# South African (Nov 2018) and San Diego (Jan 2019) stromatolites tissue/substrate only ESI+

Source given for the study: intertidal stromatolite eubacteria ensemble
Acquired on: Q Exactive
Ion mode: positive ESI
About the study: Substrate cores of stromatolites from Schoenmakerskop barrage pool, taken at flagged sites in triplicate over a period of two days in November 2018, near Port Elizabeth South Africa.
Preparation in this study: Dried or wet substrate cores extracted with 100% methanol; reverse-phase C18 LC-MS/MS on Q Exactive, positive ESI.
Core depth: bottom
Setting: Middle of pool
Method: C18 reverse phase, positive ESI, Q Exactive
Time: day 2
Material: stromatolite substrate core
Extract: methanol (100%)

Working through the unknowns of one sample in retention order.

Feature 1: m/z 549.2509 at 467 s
* 421.239|3
* 433.198|1
* 447.171|2 = C29H23N2O3+
* 448.226|3
* 461.196|7 = C29H25N4O2+ (C4H8O2 lost)
* 476.221|23
* 477.266|16 = C31H33N4O+ (C2O3 lost)
* 488.221|3
* 489.229|2 = C31H29N4O2+ (C2H4O2 lost)
* 493.268|2
* 503.245|34 = C32H31N4O2+ (CH2O2 lost)
* 505.261|6 = C32H33N4O2+ (CO2 lost)
* 521.255|30 = C32H33N4O3+ (CO lost)
* 549.250|100 = C33H33N4O4+ precursor
Result: Tentative composition C33H33N4O4+. Confidence 0.58.
Candidates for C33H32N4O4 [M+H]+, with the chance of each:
  C=Cc1c(C)c2cc3nc4c5c6[nH]c(cc7nc(cc1[nH]2)C(C)=C7CC)c(C)c6C(=O)OC5(O)C(=O)CCC4C3C (0.09)
  C=CC1=C(C)c2cc3[nH]c(c4c5[nH]c(cc6nc(cc1n2)C(C)=C6CC)c(C)c5C(=O)OC4=O)C(CCC=O)C3C (in silico) (0.05)
  not listed (0.86)

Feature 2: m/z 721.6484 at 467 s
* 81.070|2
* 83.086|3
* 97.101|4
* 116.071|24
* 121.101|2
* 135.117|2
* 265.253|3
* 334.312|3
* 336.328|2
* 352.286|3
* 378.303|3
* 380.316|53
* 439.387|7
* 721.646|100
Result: Low-mass fragments fit 116.071 C5H10NO2+, 97.101 C7H13+, 83.086 C6H11+.

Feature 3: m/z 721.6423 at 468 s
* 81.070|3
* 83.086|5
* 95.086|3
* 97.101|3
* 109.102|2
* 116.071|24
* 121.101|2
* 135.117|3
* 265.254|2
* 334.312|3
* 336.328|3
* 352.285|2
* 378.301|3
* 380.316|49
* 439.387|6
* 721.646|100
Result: Low-mass fragments fit 135.117 C10H15+, 116.071 C5H10NO2+, 97.101 C7H13+, 95.086 C7H11+, 83.086 C6H11+, 81.070 C6H9+.

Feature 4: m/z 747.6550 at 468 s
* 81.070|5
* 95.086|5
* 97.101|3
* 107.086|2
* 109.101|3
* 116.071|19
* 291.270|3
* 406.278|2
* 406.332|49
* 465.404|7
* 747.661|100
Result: Low-mass fragments fit 116.071 C5H10NO2+, 109.101 C8H13+, 97.101 C7H13+, 95.086 C7H11+, 81.070 C6H9+.

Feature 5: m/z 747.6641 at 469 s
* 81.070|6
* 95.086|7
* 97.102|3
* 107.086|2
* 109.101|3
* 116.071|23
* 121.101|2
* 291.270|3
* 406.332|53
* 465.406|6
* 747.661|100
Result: Candidate ion formulas, none certain: C46H87N2O5+ (84% of fragment height). Low-mass fragments fit 116.071 C5H10NO2+, 109.101 C8H13+, 95.086 C7H11+, 81.070 C6H9+.

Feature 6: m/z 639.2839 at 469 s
* 465.229|17
* 479.246|4
* 480.252|6
* 492.215|3
* 503.247|13
* 521.257|12
* 537.248|8
* 552.275|9 = C35H38NO5+ (CHN3O2 lost)
* 565.245|76 = C33H33N4O5+ (C3H6O2 lost)
* 580.267|13
* 593.216|16 = C34H31N3O7+•
* 607.255|8 = C35H35N4O6+ (CH4O lost)
* 639.282|100 = C36H39N4O7+ precursor
Result: Tentative composition C36H39N4O7+. Confidence 0.61.

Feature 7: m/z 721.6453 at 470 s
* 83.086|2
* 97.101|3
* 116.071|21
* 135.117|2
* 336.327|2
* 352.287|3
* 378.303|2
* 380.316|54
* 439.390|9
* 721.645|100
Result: Candidate ion formulas, none certain: C44H85N2O5+ (96% of fragment height). If C44H85N2O5+: main product ions: 439.390 C26H51N2O3+, 380.316 C23H42NO3+, 336.327 C22H42NO+, 135.117 C10H15+, 116.071 C5H10NO2+, 97.101 C7H13+, 83.086 C6H11+.

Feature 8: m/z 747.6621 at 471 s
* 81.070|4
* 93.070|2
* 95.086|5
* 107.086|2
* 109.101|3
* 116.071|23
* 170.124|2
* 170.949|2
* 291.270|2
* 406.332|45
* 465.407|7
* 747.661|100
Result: Candidate ion formulas, none certain: C46H87N2O5+ (84% of fragment height). If C46H87N2O5+: assigned ions: 465.407 C28H53N2O3+, 406.332 C25H44NO3+, 116.071 C5H10NO2+, 109.101 C8H13+, 107.086 C8H11+, 95.086 C7H11+, 93.070 C7H9+, 81.070 C6H9+.

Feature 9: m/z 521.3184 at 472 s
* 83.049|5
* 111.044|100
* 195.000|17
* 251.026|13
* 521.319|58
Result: Low-mass fragments fit 111.044 C6H7O2+, 83.049 C5H7O+.

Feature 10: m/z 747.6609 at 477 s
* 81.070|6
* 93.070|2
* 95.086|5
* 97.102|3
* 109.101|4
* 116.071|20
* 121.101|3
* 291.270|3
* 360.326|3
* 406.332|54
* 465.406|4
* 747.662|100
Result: Candidate ion formulas, none certain: C46H87N2O5+ (90% of fragment height). If C46H87N2O5+: main product ions: 465.406 C28H53N2O3+, 406.332 C25H44NO3+, 360.326 C24H42NO+, 291.270 C20H35O+, 121.101 C9H13+, 116.071 C5H10NO2+, 109.101 C8H13+, 97.102 C7H13+, 95.086 C7H11+, 93.070 C7H9+, 81.070 C6H9+.

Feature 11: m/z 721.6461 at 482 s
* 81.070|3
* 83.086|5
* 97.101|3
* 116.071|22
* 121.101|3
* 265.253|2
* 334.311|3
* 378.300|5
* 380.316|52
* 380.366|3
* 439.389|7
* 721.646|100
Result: Candidate ion formulas, none certain: C44H85N2O5+ (97% of fragment height). If C44H85N2O5+: fragments: 439.389 C26H51N2O3+, 380.316 C23H42NO3+, 378.300 C23H40NO3+, 334.311 C22H40NO+, 265.253 C18H33O+, 121.101 C9H13+, 116.071 C5H10NO2+, 97.101 C7H13+, 83.086 C6H11+, 81.070 C6H9+.

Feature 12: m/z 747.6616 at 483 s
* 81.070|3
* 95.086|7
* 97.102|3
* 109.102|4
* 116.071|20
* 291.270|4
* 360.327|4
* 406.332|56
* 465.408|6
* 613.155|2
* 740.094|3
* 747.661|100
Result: Candidate ion formulas, none certain: C46H87N2O5+ (72% of fragment height). Low-mass fragments fit 116.071 C5H10NO2+, 109.102 C8H13+, 95.086 C7H11+, 81.070 C6H9+.

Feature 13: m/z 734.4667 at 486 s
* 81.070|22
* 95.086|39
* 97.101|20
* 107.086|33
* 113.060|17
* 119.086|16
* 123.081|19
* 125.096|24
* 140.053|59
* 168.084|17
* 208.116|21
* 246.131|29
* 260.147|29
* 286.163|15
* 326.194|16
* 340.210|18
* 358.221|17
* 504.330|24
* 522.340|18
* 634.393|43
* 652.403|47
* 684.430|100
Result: Candidate ion formulas, none certain: C41H68NO8S+ (100% of fragment height). Low-mass fragments fit 125.096 C8H13O+, 123.081 C8H11O+, 119.086 C9H11+, 113.060 C6H9O2+, 107.086 C8H11+, 97.101 C7H13+, 95.086 C7H11+, 81.070 C6H9+.

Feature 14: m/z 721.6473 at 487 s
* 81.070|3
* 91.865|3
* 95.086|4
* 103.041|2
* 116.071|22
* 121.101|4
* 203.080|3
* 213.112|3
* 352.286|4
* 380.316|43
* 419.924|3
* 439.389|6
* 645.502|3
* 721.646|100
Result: Candidate ion formulas, none certain: C44H85N2O5+ (73% of fragment height). Low-mass fragments fit 121.101 C9H13+, 116.071 C5H10NO2+, 95.086 C7H11+, 81.070 C6H9+.

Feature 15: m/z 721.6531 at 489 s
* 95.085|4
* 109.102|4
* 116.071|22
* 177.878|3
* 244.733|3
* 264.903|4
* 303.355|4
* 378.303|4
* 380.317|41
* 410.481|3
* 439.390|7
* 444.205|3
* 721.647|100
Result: Low-mass fragments fit 116.071 C5H10NO2+, 109.102 C8H13+, 95.085 C7H11+.

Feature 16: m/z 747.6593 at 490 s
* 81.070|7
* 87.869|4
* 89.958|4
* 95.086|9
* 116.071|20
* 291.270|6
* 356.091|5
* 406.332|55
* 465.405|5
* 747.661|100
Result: Candidate ion formulas, none certain: C46H87N2O5+ (86% of fragment height). Low-mass fragments fit 116.071 C5H10NO2+, 95.086 C7H11+, 81.070 C6H9+.

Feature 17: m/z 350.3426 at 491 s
* 81.070|26 = C6H9+
* 83.086|28 = C6H11+
* 85.101|9 = C6H13+
* 88.112|64 = C5H14N+
* 95.086|40 = C7H11+
* 97.101|22 = C7H13+
* 107.086|7 = C8H11+
* 109.065|5 = C7H9O+
* 109.101|41 = C8H13+
* 111.117|14 = C8H15+
* 121.101|6 = C9H13+
* 123.117|35 = C9H15+
* 135.117|7 = C10H15+
* 137.096|5 = C9H13O+
* 137.133|20 = C10H17+
* 151.148|9 = C11H19+
* 165.164|5 = C12H21+
* 184.170|5 = C11H22NO+
* 263.274|9 = C19H35+ (C4H9NO lost)
* 291.268|7 = C20H35O+ (C3H9N lost)
* 309.279|100
* 350.342|49 = C23H44NO+ precursor
Result: Ion formula C23H44NO+; adduct and structure open. Confidence 0.95.

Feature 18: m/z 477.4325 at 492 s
* 81.034|26 = C5H5O+
* 81.070|27 = C6H9+
* 83.086|13 = C6H11+
* 91.054|12 = C7H7+
* 93.070|11 = C7H9+
* 95.049|9 = C6H7O+
* 95.086|32 = C7H11+
* 97.102|8 = C7H13+
* 107.086|10 = C8H11+
* 109.101|15 = C8H13+
* 119.086|10 = C9H11+
* 121.101|13 = C9H13+
* 123.080|8 = C8H11O+
* 131.086|13 = C10H11+
* 133.101|11 = C10H13+
* 137.096|11 = C9H13O+
* 208.206|13
* 209.209|12
* 399.364|20 = C28H47O+ (C3H10O2 lost)
* 415.397|15
* 417.373|100 = C28H49O2+ (C3H8O lost)
* 433.408|10
Result: Likely formula C31H56O3 ([M+H]+, ion C31H57O3+). Confidence 0.75.

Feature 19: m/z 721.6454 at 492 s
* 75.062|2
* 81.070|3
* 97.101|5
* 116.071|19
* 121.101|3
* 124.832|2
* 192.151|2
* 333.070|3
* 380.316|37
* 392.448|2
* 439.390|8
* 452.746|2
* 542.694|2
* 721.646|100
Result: Candidate ion formulas, none certain: C44H85N2O5+ (75% of fragment height). Low-mass fragments fit 121.101 C9H13+, 116.071 C5H10NO2+, 97.101 C7H13+, 81.070 C6H9+.

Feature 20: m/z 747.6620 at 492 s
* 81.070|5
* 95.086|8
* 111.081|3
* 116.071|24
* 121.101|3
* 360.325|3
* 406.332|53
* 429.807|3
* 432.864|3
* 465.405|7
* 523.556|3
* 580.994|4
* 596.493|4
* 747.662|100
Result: Candidate ion formulas, none certain: C46H87N2O5+ (78% of fragment height). Low-mass fragments fit 121.101 C9H13+, 116.071 C5H10NO2+, 111.081 C7H11O+, 95.086 C7H11+, 81.070 C6H9+.

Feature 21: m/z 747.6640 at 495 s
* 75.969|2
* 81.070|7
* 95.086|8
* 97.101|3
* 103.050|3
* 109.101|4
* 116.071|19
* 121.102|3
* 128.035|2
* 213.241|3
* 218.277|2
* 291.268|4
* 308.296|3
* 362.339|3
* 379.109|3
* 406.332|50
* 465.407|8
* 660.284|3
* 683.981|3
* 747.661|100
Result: Candidate ion formulas, none certain: C46H87N2O5+ (74% of fragment height). Low-mass fragments fit 121.102 C9H13+, 116.071 C5H10NO2+, 109.101 C8H13+, 103.050 C3H7N2O2+, 97.101 C7H13+, 95.086 C7H11+, 81.070 C6H9+.

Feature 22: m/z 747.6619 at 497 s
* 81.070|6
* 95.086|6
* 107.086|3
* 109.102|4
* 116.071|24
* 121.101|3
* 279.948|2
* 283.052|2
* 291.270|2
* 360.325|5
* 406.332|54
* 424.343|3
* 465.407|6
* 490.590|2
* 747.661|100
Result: Candidate ion formulas, none certain: C46H87N2O5+ (84% of fragment height). Low-mass fragments fit 121.101 C9H13+, 116.071 C5H10NO2+, 109.102 C8H13+, 107.086 C8H11+, 95.086 C7H11+, 81.070 C6H9+.
